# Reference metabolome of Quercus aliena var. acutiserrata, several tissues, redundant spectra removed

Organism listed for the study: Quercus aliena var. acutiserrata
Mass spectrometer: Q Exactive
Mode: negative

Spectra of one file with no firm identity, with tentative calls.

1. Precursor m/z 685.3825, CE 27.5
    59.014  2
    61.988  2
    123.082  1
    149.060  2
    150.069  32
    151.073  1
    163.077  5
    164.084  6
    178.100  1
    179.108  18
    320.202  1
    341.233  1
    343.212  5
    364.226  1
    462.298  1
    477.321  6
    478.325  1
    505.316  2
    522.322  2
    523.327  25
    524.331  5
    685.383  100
Best ion formula, uncertain: C35H57O13-.
Assigned peaks: 59.014 = C2H3O2-; 123.082 = C8H11O-; 149.060 = C9H9O2-; 150.069 = C9H10O2-•; 163.077 = C10H11O2-; 164.084 = C10H12O2-•; 179.108 = C11H15O2-; 343.212 = C18H31O6-; 477.321 = C28H45O6-; 523.327 = C29H47O8- (C6H10O5 lost); 685.383 = C35H57O13- precursor

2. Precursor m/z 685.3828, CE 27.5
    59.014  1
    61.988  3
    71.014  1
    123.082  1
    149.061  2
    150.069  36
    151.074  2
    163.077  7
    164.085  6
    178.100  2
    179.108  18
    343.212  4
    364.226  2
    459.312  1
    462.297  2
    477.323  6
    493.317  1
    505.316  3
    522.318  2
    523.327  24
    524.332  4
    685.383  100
Best ion formula, uncertain: C35H57O13-.
Assigned peaks: 149.061 = C9H9O2-; 150.069 = C9H10O2-•; 163.077 = C10H11O2-; 164.085 = C10H12O2-•; 179.108 = C11H15O2-; 343.212 = C18H31O6-; 477.323 = C28H45O6-; 505.316 = C29H45O7- (C6H12O6 lost); 523.327 = C29H47O8- (C6H10O5 lost); 685.383 = C35H57O13- precursor

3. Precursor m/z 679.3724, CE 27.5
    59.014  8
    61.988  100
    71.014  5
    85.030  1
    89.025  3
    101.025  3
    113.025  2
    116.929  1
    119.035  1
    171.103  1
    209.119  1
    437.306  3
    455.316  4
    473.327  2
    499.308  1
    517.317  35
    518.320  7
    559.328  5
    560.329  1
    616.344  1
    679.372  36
Fragments with one fitting formula: 59.014 C2H3O2-. Formula candidates: C35H56N2O9P- (95% of fragment height). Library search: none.

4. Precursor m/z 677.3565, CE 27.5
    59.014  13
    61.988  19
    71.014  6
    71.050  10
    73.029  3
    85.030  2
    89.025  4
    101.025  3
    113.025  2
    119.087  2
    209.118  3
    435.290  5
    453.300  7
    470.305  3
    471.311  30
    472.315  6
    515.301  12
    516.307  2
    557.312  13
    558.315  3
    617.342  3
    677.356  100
Fragments with one fitting formula: 119.087 C9H11-, 113.025 C5H5O3-, 101.025 C4H5O3-, 89.025 C3H5O3-, 85.030 C4H5O2-, 73.029 C3H5O2-, 71.050 C4H7O-, 71.014 C3H3O2-, 59.014 C2H3O2-. No confident formula. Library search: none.

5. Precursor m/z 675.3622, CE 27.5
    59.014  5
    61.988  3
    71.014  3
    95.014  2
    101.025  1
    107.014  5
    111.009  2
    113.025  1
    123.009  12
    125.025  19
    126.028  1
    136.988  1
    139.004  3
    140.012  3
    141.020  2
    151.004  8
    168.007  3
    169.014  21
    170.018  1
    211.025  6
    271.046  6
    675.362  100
Fragments with one fitting formula: 141.020 C6H5O4-, 125.025 C6H5O3-, 113.025 C5H5O3-, 111.009 C5H3O3-, 101.025 C4H5O3-, 95.014 C5H3O2-, 71.014 C3H3O2-, 59.014 C2H3O2-. No confident formula. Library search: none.

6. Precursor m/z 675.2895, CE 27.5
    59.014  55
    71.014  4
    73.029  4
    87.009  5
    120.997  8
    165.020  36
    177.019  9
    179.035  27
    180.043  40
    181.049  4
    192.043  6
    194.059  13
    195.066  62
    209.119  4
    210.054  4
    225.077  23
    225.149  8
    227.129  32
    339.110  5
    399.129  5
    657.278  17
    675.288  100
Formula candidates: C35H42F3N2O8- (97% of fragment height). If right, neutral C35H43F3N2O8, [M-H]-. If C35H42F3N2O8-: assigned ions: 657.278 C35H40F3N2O7-, 339.110 C16H19O8-, 227.129 C12H19O4-, 225.149 C13H21O3-, 225.077 C11H13O5-, 210.054 C11H7F3N-, 195.066 C10H11O4-, 179.035 C9H7O4-, 177.019 C9H5O4-, 165.020 C8H5O4-, 87.009 C3H3O3-, 73.029 C3H5O2-, 71.014 C3H3O2-, 59.014 C2H3O2-. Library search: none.

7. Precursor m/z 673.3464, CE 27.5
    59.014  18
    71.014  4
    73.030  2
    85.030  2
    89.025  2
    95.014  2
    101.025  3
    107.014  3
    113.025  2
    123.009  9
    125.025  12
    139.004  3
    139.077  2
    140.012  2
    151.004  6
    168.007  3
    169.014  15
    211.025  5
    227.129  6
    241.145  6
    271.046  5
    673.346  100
Best ion formula, uncertain: C33H53O14-.
Assigned peaks: 59.014 = C2H3O2-; 71.014 = C3H3O2-; 73.030 = C3H5O2-; 85.030 = C4H5O2-; 89.025 = C3H5O3-; 95.014 = C5H3O2-; 101.025 = C4H5O3-; 113.025 = C5H5O3-; 125.025 = C6H5O3-; 139.077 = C8H11O2-; 140.012 = C6H4O4-•; 168.007 = C7H4O5-•; 169.014 = C7H5O5-; 211.025 = C9H7O6-; 227.129 = C12H19O4-; 241.145 = C13H21O4-; 271.046 = C11H11O8-; 673.346 = C33H53O14- precursor

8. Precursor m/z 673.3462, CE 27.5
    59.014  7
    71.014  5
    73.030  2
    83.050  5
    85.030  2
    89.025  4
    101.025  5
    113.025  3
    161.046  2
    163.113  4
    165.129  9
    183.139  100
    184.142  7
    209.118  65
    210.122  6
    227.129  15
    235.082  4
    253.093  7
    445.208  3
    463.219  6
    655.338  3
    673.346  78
Tentatively the lipid MGDG 24:4;O4 (C33H54O14, [M-H]-).
Assigned peaks: 59.014 = C2H3O2-; 71.014 = C3H3O2-; 83.050 = C5H7O-; 101.025 = C4H5O3-; 165.129 = C11H17O-; 183.139 = C11H19O2-; 209.118 = C12H17O3-; 227.129 = C12H19O4-; 235.082 = C9H15O7-; 253.093 = C9H17O8-; 463.219 = C21H35O11-; 673.346 = C33H53O14- precursor

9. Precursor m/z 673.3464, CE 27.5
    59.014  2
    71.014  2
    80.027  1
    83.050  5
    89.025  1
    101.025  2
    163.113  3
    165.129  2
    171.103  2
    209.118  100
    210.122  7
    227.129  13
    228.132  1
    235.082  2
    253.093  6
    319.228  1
Probably MGDG 24:4;O4, C33H54O14, as [M-H]-.
Assigned peaks: 83.050 = C5H7O-; 209.118 = C12H17O3-; 227.129 = C12H19O4-; 253.093 = C9H17O8-

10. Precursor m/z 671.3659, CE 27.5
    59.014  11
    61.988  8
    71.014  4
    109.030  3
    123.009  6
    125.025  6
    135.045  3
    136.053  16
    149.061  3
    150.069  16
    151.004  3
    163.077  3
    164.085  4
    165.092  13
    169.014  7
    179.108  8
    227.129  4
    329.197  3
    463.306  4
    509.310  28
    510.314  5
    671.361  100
Fragments with one fitting formula: 125.025 C6H5O3-, 109.030 C6H5O2-, 71.014 C3H3O2-, 59.014 C2H3O2-. No confident formula. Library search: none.

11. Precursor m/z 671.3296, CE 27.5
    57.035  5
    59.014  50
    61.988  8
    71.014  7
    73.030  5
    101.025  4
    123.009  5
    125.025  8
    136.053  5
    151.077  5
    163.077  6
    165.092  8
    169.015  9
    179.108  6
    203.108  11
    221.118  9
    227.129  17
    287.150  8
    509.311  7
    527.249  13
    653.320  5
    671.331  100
Precursor loses H2O to 653.320. Fragments with one fitting formula: 165.092 C10H13O2-, 151.077 C9H11O2-, 125.025 C6H5O3-, 101.025 C4H5O3-, 73.030 C3H5O2-, 71.014 C3H3O2-, 59.014 C2H3O2-, 57.035 C3H5O-. Formula candidates: C34H47N4O10- (100% of fragment height). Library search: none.

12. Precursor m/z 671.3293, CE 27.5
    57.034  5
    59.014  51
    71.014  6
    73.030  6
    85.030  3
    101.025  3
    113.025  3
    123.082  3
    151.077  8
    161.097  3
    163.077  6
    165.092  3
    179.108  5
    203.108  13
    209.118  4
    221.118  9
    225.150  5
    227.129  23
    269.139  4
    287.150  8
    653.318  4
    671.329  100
Formula candidates: C33H51O14- (100% of fragment height); C34H47N4O10- (100% of fragment height). If C33H51O14-: peaks explained: 653.318 C33H49O13-, 287.150 C14H23O6-, 269.139 C14H21O5-, 227.129 C12H19O4-, 225.150 C13H21O3-, 221.118 C13H17O3-, 209.118 C12H17O3-, 203.108 C13H15O2-, 179.108 C11H15O2-, 165.092 C10H13O2-, 163.077 C10H11O2-, 161.097 C11H13O-, 151.077 C9H11O2-, 123.082 C8H11O-, 113.025 C5H5O3-, 101.025 C4H5O3-, 85.030 C4H5O2-, 73.030 C3H5O2-, 71.014 C3H3O2-, 59.014 C2H3O2-, 57.034 C3H5O-. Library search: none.

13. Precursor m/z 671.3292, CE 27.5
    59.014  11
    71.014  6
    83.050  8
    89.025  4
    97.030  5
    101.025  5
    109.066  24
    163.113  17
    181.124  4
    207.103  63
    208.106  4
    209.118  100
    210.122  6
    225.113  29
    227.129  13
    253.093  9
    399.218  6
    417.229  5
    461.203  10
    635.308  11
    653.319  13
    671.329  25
C33H51O14-; most likely C33H52O14 as [M-H]-. No structure assigned.
Assigned peaks: 59.014 = C2H3O2-; 71.014 = C3H3O2-; 83.050 = C5H7O-; 89.025 = C3H5O3-; 97.030 = C5H5O2-; 101.025 = C4H5O3-; 109.066 = C7H9O-; 163.113 = C11H15O-; 207.103 = C12H15O3-; 209.118 = C12H17O3-; 225.113 = C12H17O4-; 227.129 = C12H19O4-; 253.093 = C9H17O8-; 399.218 = C24H31O5-; 417.229 = C24H33O6-; 461.203 = C21H33O11-; 635.308 = C33H47O12- (2 H2O lost); 653.319 = C33H49O13- (H2O lost); 671.329 = C33H51O14- precursor

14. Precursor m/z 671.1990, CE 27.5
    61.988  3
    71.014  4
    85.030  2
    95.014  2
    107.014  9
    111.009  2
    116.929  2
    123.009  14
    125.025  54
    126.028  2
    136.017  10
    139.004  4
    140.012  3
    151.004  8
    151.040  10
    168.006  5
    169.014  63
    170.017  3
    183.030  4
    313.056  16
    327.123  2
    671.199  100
Tentatively COc1cc(C2OCC3C(c4ccc(OC5OC(COC(=O)c6cc(O)c(O)c(O)c6)C(O)C(O)C5O)c(OC)c4)OCC23)ccc1O or a related isomer (C33H36O15, [M-H]-).
Candidates for C33H36O15 [M-H]-, with the chance of each: COc1cc(C2OCC3C(c4ccc(OC5OC(COC(=O)c6cc(O)c(O)c(O)c6)C(O)C(O)C5O)c(OC)c4)OCC23)ccc1O (38%); other (62%)
Assigned peaks: 71.014 = C3H3O2-; 125.025 = C6H5O3-; 136.017 = C7H4O3-•; 151.040 = C8H7O3-; 169.014 = C7H5O5-; 183.030 = C8H7O5-; 313.056 = C13H13O9-; 671.199 = C33H35O15- precursor

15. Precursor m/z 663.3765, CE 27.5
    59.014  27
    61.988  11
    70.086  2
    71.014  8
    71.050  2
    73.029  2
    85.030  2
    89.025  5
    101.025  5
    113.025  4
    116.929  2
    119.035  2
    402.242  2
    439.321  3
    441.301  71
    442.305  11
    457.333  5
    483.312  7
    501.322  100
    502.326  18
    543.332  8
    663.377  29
Fragments with one fitting formula: 89.025 C3H5O3-, 71.014 C3H3O2-, 59.014 C2H3O2-. No confident formula. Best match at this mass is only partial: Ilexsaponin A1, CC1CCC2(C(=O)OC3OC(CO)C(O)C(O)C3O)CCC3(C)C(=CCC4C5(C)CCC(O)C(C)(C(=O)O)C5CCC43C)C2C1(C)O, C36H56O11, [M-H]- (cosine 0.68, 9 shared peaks).

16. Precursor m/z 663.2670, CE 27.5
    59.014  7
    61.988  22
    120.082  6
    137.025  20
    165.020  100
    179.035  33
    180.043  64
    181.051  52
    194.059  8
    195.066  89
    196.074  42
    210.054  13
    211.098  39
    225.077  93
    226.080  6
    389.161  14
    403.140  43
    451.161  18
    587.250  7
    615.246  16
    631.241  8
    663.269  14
Fragments with one fitting formula: 120.082 C8H10N-, 59.014 C2H3O2-. No confident formula. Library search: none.

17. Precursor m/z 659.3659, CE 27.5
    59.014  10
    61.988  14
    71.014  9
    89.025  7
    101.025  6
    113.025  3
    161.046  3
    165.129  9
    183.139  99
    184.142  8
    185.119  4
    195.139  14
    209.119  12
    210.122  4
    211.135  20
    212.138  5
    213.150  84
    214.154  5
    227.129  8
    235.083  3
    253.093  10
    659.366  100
Best ion formula, uncertain: C33H55O13-.
Assigned peaks: 59.014 = C2H3O2-; 71.014 = C3H3O2-; 89.025 = C3H5O3-; 101.025 = C4H5O3-; 165.129 = C11H17O-; 183.139 = C11H19O2-; 195.139 = C12H19O2-; 209.119 = C12H17O3-; 211.135 = C12H19O3-; 213.150 = C12H21O3-; 227.129 = C12H19O4-; 253.093 = C9H17O8-; 659.366 = C33H55O13- precursor

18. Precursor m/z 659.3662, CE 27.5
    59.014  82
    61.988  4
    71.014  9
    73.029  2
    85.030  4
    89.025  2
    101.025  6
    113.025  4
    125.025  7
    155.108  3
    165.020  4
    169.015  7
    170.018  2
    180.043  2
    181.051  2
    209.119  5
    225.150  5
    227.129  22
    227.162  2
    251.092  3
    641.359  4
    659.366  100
Fragments with one fitting formula: 125.025 C6H5O3-, 101.025 C4H5O3-, 85.030 C4H5O2-, 71.014 C3H3O2-, 59.014 C2H3O2-. Formula candidates: C34H51N4O9- (97% of fragment height). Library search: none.

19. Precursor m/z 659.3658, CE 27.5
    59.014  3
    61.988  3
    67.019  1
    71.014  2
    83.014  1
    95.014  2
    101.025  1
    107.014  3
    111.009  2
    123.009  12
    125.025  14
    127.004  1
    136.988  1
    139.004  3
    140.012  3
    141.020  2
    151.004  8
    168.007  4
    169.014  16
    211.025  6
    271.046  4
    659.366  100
Fragments with one fitting formula: 141.020 C6H5O4-, 127.004 C5H3O4-, 125.025 C6H5O3-, 111.009 C5H3O3-, 101.025 C4H5O3-, 95.014 C5H3O2-, 83.014 C4H3O2-, 71.014 C3H3O2-, 67.019 C4H3O-, 59.014 C2H3O2-. Formula candidates: C34H51N4O9- (100% of fragment height); C33H55O13- (95% of fragment height). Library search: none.

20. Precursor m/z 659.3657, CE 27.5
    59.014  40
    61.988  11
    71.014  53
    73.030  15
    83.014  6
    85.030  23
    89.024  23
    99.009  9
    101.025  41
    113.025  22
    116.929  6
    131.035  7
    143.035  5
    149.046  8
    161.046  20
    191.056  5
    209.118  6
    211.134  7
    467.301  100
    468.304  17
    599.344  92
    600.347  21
Fragments with one fitting formula: 161.046 C6H9O5-, 149.046 C5H9O5-, 143.035 C6H7O4-, 131.035 C5H7O4-, 113.025 C5H5O3-, 101.025 C4H5O3-, 99.009 C4H3O3-, 89.024 C3H5O3-, 85.030 C4H5O2-, 83.014 C4H3O2-, 73.030 C3H5O2-, 71.014 C3H3O2-, 59.014 C2H3O2-. Possible markers: 161.046 (hexose fragment), 113.025 (hexuronic acid or hexose fragment), 89.024 (lactate). Formula candidates: C34H51N4O9- (92% of fragment height). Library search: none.

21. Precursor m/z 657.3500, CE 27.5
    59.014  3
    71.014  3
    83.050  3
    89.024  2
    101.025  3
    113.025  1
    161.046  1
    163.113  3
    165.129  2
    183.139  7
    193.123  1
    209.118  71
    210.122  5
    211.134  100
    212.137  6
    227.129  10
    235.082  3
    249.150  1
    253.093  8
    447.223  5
C33H53O13-; most likely C33H54O13 as [M-H]-. No structure assigned.
Assigned peaks: 183.139 = C11H19O2-; 209.118 = C12H17O3-; 211.134 = C12H19O3-; 227.129 = C12H19O4-; 253.093 = C9H17O8-; 447.223 = C21H35O10-

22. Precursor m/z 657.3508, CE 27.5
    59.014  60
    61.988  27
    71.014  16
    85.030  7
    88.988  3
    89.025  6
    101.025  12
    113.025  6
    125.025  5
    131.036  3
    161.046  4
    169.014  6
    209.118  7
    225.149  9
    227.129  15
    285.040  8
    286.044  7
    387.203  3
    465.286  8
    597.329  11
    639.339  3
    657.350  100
Fragments with one fitting formula: 161.046 C6H9O5-, 131.036 C5H7O4-, 125.025 C6H5O3-, 113.025 C5H5O3-, 101.025 C4H5O3-, 89.025 C3H5O3-, 85.030 C4H5O2-, 71.014 C3H3O2-, 59.014 C2H3O2-. Formula candidates: C34H49N4O9- (100% of fragment height). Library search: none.
